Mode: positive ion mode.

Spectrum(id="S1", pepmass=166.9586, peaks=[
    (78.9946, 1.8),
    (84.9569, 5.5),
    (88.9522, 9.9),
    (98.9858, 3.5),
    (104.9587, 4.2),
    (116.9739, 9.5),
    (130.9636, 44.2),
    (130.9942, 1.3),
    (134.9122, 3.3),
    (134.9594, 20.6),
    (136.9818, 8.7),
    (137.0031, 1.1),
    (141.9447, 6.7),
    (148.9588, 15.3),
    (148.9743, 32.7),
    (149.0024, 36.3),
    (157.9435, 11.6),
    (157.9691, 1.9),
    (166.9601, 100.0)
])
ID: Reads as inorganic or metal-containing ion. Confidence 0.80. It comes off at 21.6 min.

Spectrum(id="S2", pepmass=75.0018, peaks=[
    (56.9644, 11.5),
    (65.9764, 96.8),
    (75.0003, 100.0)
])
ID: Reads as inorganic or metal-containing ion. A better scan would help confirm this. Confidence 0.78. It comes off at 21.9 min.

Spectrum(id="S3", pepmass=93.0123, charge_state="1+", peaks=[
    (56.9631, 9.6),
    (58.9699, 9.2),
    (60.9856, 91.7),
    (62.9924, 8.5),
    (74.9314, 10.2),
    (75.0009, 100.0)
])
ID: Ion CH5N2OS+, likely [M+H]+ of CH4N2OS; structure open. Confidence 0.84. It comes off at 22.8 min.
Possible structures for CH4N2OS [M+H]+ (probability): hydroxythiourea, NC(=S)NO (7%); diazenyl-methyl-oxidosulfanium, C[S+]([O-])N=N (7%); hydroxy (1E)-N-aminomethanimidothioate, NN=CSO (4%); hydroxy carbamimidothioate, N=C(N)SO (3%); methoxysulfanyldiazene, COSN=N (3%); other (76%)

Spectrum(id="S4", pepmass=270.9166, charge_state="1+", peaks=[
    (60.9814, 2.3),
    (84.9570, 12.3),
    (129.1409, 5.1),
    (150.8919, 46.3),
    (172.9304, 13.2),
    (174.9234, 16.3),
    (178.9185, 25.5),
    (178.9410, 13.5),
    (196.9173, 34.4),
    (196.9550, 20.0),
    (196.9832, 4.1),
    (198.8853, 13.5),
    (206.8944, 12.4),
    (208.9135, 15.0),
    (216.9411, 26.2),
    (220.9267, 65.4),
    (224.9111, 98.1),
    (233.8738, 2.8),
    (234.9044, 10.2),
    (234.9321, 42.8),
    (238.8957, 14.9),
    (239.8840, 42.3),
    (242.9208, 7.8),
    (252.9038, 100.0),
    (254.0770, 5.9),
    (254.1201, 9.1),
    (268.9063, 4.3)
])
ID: Reads as inorganic or metal-containing ion. A better scan would help confirm this. Confidence 0.67. It comes off at 23.1 min.

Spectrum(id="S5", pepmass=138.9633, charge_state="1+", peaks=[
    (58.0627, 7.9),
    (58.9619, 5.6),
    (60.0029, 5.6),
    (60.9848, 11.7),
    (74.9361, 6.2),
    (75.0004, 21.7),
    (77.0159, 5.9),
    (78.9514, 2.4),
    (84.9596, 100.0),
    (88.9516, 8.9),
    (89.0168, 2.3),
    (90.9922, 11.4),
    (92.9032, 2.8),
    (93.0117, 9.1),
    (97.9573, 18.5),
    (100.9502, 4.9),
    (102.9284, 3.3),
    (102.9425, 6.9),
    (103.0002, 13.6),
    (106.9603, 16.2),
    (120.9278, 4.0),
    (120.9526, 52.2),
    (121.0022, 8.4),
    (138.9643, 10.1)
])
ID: Reads as inorganic or metal-containing ion. Confidence 0.80. It comes off at 23.5 min.

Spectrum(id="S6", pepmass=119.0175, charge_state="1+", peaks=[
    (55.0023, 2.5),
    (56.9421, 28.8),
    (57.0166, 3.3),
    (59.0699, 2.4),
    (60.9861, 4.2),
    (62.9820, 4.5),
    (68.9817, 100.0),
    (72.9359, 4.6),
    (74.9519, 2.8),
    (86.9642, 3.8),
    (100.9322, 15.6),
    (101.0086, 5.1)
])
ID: Reads as inorganic or metal-containing ion. Confidence 0.80. It comes off at 24.0 min.

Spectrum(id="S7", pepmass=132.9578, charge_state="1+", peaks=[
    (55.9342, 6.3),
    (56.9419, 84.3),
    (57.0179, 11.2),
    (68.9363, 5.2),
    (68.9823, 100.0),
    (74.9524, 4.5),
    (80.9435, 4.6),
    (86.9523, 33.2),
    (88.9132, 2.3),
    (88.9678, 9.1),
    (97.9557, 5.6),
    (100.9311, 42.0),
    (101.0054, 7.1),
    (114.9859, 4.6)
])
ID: Reads as inorganic or metal-containing ion. Confidence 0.80. It comes off at 24.0 min.

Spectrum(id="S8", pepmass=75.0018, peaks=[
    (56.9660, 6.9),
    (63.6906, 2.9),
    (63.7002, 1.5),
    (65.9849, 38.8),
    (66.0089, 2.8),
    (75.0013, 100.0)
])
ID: Ion formula probably CH3N2S+. This ion alone may not settle the call. It comes off at 24.5 min.

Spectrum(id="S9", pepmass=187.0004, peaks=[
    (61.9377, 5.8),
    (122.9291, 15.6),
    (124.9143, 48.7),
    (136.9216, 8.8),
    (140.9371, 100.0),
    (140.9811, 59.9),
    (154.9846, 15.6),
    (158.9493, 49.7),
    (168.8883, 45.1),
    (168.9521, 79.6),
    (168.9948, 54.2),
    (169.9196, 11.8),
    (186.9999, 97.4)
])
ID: Reads as inorganic or metal-containing ion. A better scan would help confirm this. Confidence 0.70. It comes off at 24.5 min.

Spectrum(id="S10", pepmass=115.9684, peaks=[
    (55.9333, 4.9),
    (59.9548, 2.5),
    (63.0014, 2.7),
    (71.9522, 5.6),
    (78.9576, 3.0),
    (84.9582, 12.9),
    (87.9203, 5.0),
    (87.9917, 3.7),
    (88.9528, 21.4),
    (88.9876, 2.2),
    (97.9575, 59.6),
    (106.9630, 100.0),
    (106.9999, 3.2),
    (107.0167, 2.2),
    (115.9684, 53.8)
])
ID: Reads as inorganic or metal-containing ion. Confidence 0.80. It comes off at 24.8 min.

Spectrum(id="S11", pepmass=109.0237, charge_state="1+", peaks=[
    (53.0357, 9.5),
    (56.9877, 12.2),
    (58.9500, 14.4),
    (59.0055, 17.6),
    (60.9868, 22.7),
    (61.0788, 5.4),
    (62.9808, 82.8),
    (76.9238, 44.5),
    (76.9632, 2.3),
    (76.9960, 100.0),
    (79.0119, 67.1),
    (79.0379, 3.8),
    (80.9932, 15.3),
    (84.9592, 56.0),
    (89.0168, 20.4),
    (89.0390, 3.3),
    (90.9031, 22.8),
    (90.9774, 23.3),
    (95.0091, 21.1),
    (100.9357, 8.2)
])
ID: Mass differences fit HF to 89.0168, CH2O to 79.0119, CH4O to 76.9960, C2H6O to 62.9808. No confident formula. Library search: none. It comes off at 25.0 min.

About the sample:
Organism or sample type: Mus musculus
Instrument: 6545 Q-TOF LC/MS
Treatment: LPS ARDS plus IL10 engineered EVs
Health: ARDS model
Extract: chloroform-methanol-water (1:3:1)
Latitude and longitude as deposited: 40.00 N, 83.02 W
Material: bronchoalveolar lavage fluid
Project: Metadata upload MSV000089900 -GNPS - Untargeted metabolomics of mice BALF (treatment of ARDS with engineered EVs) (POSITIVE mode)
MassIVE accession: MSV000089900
